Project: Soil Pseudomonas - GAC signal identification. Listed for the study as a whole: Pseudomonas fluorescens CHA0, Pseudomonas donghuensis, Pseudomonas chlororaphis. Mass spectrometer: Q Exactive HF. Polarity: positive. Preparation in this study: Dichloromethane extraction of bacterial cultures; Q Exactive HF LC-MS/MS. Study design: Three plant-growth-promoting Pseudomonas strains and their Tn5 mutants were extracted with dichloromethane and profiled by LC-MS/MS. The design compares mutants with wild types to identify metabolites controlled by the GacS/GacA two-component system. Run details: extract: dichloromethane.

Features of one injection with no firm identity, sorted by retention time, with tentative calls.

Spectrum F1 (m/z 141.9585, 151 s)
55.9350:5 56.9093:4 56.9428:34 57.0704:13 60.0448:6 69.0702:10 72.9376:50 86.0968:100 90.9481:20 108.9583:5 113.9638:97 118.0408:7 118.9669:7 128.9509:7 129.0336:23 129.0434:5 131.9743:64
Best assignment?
Reads as inorganic or metal-containing ion.

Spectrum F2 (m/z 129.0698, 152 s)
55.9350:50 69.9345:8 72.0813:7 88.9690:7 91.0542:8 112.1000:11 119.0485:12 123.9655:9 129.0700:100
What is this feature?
Ion formula C10H9+; adduct and structure open. May be an in-source fragment.

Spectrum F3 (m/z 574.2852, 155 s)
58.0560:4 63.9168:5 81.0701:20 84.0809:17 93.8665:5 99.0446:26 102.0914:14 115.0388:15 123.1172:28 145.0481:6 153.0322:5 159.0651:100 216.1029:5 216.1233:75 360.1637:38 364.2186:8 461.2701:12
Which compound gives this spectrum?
Tentative composition C27H44NO12+.
Peaks: m/z 81.0701 C6H9+; m/z 84.0809 C5H10N+; m/z 99.0446 C5H7O2+; m/z 102.0914 C5H12NO+; m/z 115.0388 C5H7O3+; m/z 123.1172 C9H15+; m/z 159.0651 C7H11O4+; m/z 216.1029 C13H14NO2+; m/z 216.1233 C10H18NO4+

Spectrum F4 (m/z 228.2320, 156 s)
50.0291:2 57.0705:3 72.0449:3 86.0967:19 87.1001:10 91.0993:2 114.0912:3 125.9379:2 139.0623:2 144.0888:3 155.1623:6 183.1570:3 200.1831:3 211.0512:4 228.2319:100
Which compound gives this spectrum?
Ion formula C14H30NO+; adduct and structure open. This scan alone may not settle the call.

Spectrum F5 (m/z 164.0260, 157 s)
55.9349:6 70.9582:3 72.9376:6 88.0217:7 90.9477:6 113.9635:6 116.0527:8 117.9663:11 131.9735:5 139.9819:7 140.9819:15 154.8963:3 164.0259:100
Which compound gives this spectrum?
Reads as inorganic or metal-containing ion.

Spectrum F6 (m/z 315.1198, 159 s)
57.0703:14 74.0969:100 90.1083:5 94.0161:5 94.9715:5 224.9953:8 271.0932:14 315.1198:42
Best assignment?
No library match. No formula scored well. Low-mass fragments fit 74.0969 C4H12N+, 57.0703 C4H9+.

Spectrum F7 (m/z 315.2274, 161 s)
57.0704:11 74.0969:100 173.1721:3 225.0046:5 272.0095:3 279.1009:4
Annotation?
Likely formula C16H30N2O4 ([M+H]+, ion C16H31N2O4+).
Peaks: m/z 57.0704 C4H9+; m/z 74.0969 C4H12N+

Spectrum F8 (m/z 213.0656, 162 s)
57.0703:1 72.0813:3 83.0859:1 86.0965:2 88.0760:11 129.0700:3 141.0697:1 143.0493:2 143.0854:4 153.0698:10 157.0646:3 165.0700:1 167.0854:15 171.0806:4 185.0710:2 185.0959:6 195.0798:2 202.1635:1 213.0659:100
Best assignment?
Tentative composition C12H9N2O2+. This spectrum alone may not be enough to confirm it.

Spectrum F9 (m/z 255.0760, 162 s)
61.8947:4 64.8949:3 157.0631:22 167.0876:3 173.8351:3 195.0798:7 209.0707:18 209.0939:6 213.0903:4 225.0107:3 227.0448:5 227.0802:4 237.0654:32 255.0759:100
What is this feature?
Likely formula C14H10N2O3 ([M+H]+, ion C14H11N2O3+). This spectrum alone may not be enough to confirm it.
Ranked candidates for C14H10N2O3 [M+H]+: 9H-Pyrido(3,4-b)indole-3-carboxylic acid, 1-acetyl-, CC(=O)c1nc(C(=O)O)cc2c1[nH]c1ccccc12: 11%; O=C(O)c1cc2c([nH]c3ccccc32)c(C=CO)n1 (in silico): 4%; other: 85%
Peaks: m/z 209.0707 C13H9N2O+ (loss of CH2O2); m/z 227.0448 C12H7N2O3+ (loss of C2H4); m/z 237.0654 C14H9N2O2+ (loss of H2O); m/z 255.0759 C14H11N2O3+ precursor

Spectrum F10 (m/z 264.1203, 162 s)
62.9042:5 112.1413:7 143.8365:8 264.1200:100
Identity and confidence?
Ion formula C12H19NNaO4+; adduct and structure open. This ion alone may not settle the call.

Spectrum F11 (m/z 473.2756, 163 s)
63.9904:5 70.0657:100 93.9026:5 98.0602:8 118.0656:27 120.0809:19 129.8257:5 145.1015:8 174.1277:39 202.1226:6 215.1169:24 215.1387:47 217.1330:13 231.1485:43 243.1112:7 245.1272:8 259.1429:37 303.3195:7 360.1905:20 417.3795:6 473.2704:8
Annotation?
Tentative composition C25H37N4O5+.
Peaks: m/z 70.0657 C4H8N+; m/z 98.0602 C5H8NO+; m/z 118.0656 C8H8N+; m/z 120.0809 C8H10N+; m/z 145.1015 C11H13+; m/z 174.1277 C12H16N+; m/z 202.1226 C13H16NO+; m/z 215.1387 C10H19N2O3+; m/z 217.1330 C13H17N2O+; m/z 231.1485 C14H19N2O+

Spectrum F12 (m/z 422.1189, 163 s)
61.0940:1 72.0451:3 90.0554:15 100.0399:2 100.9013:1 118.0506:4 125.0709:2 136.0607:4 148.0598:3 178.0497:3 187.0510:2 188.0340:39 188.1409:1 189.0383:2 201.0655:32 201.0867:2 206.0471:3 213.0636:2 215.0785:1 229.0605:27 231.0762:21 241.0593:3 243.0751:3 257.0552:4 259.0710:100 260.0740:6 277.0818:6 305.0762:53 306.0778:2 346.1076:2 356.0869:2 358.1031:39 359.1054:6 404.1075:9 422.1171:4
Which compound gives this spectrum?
Likely formula C18H19N3O9 ([M+H]+, ion C18H20N3O9+).
Peaks: m/z 90.0554 C3H8NO2+; m/z 118.0506 C4H8NO3+; m/z 188.0340 C10H6NO3+; m/z 201.0655 C11H9N2O2+; m/z 229.0605 C12H9N2O3+; m/z 231.0762 C12H11N2O3+; m/z 257.0552 C13H9N2O4+; m/z 259.0710 C13H11N2O4+; m/z 277.0818 C13H13N2O5+; m/z 305.0762 C14H13N2O6+; m/z 358.1031 C17H16N3O6+ (loss of CH2O2 + H2O); m/z 422.1171 C18H20N3O9+ precursor

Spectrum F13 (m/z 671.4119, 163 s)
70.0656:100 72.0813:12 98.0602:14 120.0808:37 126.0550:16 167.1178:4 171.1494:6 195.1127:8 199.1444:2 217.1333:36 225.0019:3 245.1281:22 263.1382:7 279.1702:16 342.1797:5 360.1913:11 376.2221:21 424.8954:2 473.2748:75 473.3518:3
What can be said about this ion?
[M+H]+ of C35H54N6O7; a weak lead is CC(C)CC(NC(=O)C(Cc1ccccc1)NC(=O)C1CCCN1C(=O)C1CCCN1C(=O)C(NC(=O)C(N)C(C)C)C(C)C)C(=O)O or something close to it. Likely class: Polypeptides.
Ranked candidates for C35H54N6O7 [M+H]+: CC(C)CC(NC(=O)C(Cc1ccccc1)NC(=O)C1CCCN1C(=O)C1CCCN1C(=O)C(NC(=O)C(N)C(C)C)C(C)C)C(=O)O: 61%; CCC(C)C(NC(=O)C(Cc1ccccc1)NC(=O)C1CCCN1C(=O)C1CCCN1C(=O)C(NC(=O)C(N)C(C)C)C(C)C)C(=O)O (in silico): 4%; other: 35%
Peaks: m/z 70.0656 C4H8N+; m/z 72.0813 C4H10N+; m/z 98.0602 C5H8NO+; m/z 120.0808 C8H10N+; m/z 126.0550 C6H8NO2+; m/z 167.1178 C9H15N2O+; m/z 171.1494 C9H19N2O+; m/z 195.1127 C10H15N2O2+; m/z 217.1333 C13H17N2O+; m/z 245.1281 C14H17N2O2+; m/z 279.1702 C15H23N2O3+; m/z 360.1913 C19H26N3O4+; m/z 376.2221 C18H28N6O3+•

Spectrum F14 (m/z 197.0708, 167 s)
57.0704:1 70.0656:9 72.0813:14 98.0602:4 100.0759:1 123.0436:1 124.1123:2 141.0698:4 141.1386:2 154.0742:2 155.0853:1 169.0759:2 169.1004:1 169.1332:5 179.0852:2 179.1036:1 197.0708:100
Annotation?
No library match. No formula scored well. Mass differences fit CO to 169.0759. Low-mass fragments fit 141.0698 C11H9+, 100.0759 C5H10NO+, 72.0813 C4H10N+, 70.0656 C4H8N+. Often a marker: 70.0656 (proline immonium); isomers are possible.

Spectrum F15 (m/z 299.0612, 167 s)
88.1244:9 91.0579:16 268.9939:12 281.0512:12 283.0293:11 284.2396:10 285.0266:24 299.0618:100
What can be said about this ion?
Reads as metal adduct ion.
